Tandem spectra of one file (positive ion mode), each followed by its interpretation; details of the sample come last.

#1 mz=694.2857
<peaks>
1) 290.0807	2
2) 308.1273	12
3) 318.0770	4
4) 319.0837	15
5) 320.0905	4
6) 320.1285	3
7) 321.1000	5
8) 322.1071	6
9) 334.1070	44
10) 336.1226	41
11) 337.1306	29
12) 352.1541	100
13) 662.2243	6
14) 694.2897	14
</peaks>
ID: Ranked ion formulas (unconfirmed): C37H44NO12+ 0.49. CE 27.5.

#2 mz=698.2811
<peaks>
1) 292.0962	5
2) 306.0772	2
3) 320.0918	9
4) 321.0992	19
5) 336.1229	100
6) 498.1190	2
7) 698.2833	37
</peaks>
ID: Ranked ion formulas (unconfirmed): C36H44NO13+ 0.43. CE 27.5.

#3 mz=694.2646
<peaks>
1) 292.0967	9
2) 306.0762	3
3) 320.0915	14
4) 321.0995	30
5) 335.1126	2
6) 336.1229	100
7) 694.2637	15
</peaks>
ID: Ranked ion formulas (unconfirmed): C40H40NO10+ 0.53. The first would be C40H39NO10 as [M+H]+. Assuming C40H40NO10+: fragments: 336.1229 C20H18NO4+, 320.0915 C19H14NO4+, 292.0967 C18H14NO3+. CE 27.5.

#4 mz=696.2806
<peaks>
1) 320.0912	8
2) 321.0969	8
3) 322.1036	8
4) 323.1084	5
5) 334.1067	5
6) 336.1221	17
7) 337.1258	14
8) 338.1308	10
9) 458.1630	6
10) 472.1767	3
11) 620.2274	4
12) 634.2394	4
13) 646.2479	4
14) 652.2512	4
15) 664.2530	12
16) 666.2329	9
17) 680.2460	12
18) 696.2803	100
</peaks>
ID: Neutral losses: CH4O to 664.2530. CE 27.5.

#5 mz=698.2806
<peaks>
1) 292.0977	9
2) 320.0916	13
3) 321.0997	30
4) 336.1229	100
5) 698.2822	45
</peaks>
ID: Ranked ion formulas (unconfirmed): C36H44NO13+ 0.47. CE 27.5.

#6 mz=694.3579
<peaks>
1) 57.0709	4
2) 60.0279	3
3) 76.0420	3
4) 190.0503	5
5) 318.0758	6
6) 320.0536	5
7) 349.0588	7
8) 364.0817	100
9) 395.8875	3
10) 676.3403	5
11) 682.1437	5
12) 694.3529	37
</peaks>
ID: Ranked ion formulas (unconfirmed): C39H52NO10+ 0.41. CE 27.5.

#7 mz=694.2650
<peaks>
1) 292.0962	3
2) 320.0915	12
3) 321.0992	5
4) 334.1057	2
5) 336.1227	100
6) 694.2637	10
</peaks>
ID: Ranked ion formulas (unconfirmed): C40H40NO10+ 0.51. The first would be C40H39NO10 as [M+H]+. Assuming C40H40NO10+: main product ions: 336.1227 C20H18NO4+, 320.0915 C19H14NO4+. CE 27.5.

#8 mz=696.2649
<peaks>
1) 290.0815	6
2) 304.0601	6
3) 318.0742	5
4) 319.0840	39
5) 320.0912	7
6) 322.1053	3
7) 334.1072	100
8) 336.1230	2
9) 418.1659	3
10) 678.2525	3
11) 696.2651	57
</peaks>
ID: Ranked ion formulas (unconfirmed): C36H42NO13+ 0.74. The first would be C36H41NO13 as [M+H]+. Assuming C36H42NO13+: peaks explained: 334.1072 C20H16NO4+, 320.0912 C19H14NO4+, 304.0601 C18H10NO4+, 290.0815 C18H12NO3+. CE 27.5.

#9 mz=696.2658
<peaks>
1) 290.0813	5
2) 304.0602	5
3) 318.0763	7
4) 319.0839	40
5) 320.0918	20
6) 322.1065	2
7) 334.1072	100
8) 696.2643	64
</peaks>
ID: Ranked ion formulas (unconfirmed): C36H42NO13+ 0.74. The first would be C36H41NO13 as [M+H]+. Assuming C36H42NO13+: fragments: 334.1072 C20H16NO4+, 320.0918 C19H14NO4+, 318.0763 C19H12NO4+, 304.0602 C18H10NO4+, 290.0813 C18H12NO3+. CE 27.5.

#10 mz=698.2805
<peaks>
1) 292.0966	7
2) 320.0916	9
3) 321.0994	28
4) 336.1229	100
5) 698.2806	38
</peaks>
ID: Ranked ion formulas (unconfirmed): C36H44NO13+ 0.51. Assuming C36H44NO13+: assigned ions: 336.1229 C20H18NO4+, 320.0916 C19H14NO4+, 292.0966 C18H14NO3+. CE 27.5.

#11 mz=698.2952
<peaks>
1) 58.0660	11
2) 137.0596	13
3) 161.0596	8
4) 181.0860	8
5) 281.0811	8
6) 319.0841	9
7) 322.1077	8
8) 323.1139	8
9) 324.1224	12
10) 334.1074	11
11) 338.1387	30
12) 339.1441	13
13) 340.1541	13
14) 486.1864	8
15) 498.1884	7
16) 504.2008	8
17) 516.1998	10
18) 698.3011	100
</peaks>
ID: Ranked ion formulas (unconfirmed): C40H44NO10+ 0.35. CE 27.5.

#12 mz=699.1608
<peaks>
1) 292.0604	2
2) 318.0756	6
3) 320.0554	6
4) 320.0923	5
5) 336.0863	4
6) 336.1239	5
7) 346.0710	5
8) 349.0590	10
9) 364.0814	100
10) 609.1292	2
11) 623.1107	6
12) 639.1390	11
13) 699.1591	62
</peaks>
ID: Neutral losses: C2H4O2 to 639.1390. Ranked ion formulas (unconfirmed): C20H36N4O21P+ 0.13. CE 27.5.

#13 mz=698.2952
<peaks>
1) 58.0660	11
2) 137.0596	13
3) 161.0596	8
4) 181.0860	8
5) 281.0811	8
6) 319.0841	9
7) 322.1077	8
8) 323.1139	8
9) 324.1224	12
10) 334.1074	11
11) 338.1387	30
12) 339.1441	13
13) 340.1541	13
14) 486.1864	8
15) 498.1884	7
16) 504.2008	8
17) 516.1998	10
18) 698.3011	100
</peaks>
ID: Ranked ion formulas (unconfirmed): C40H44NO10+ 0.35. CE 27.5.

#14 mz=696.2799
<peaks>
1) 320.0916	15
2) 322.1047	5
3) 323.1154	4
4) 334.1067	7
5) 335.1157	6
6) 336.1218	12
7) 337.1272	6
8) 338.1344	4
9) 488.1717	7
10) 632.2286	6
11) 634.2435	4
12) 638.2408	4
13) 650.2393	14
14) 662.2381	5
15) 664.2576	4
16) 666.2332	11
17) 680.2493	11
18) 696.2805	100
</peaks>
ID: Neutral losses: C2H6O to 650.2393. Ranked ion formulas (unconfirmed): C40H42NO10+ 0.55. The first would be C40H41NO10 as [M+H]+. Assuming C40H42NO10+: fragment formulas: 680.2493 C39H38NO10+, 666.2332 C38H36NO10+, 662.2381 C39H36NO9+, 650.2393 C38H36NO9+, 638.2408 C37H36NO9+, 634.2435 C38H36NO8+, 632.2286 C38H34NO8+, 488.1717 C28H26NO7+, 337.1272 C17H21O7+, 334.1067 C20H16NO4+, 320.0916 C19H14NO4+. CE 27.5.

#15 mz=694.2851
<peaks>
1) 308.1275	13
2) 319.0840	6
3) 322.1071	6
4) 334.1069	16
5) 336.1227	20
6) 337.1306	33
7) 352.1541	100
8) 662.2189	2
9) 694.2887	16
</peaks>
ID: Ranked ion formulas (unconfirmed): C37H44NO12+ 0.42. CE 27.5.

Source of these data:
Study organism: Coptis chinensis
Acquired on: Q Exactive
Project: Reference metabolome of Coptis chinensis, several tissues, redundant spectra removed
